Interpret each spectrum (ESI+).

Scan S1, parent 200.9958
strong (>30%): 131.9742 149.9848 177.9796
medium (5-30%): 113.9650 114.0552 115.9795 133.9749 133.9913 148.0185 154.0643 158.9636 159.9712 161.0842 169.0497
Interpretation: Reads as inorganic or metal-containing ion. Confidence 0.65. Elutes at 0.1 min.

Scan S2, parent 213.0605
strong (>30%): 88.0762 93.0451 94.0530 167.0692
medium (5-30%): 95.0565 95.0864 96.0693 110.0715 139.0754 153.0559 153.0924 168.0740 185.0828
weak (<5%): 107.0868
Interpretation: Low-mass fragments fit 110.0715 C5H8N3+. Elutes at 0.3 min.

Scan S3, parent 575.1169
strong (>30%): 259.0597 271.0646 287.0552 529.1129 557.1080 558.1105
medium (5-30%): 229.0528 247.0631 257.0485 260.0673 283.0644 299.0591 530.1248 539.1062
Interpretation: Ranked ion formulas (unconfirmed): C25H24ClN4O10+ (85% of fragment height). Losses from the precursor: H2O to 557.1080, CH2O2 to 529.1129. Elutes at 0.8 min.

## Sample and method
Listed for the study as a whole: Homo sapiens, environmental samples
Mass spectrometer: Orbitrap (Q-Exactive)
Preparation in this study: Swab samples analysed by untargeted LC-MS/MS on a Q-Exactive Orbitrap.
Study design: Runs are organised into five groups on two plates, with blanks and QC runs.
Material: swab
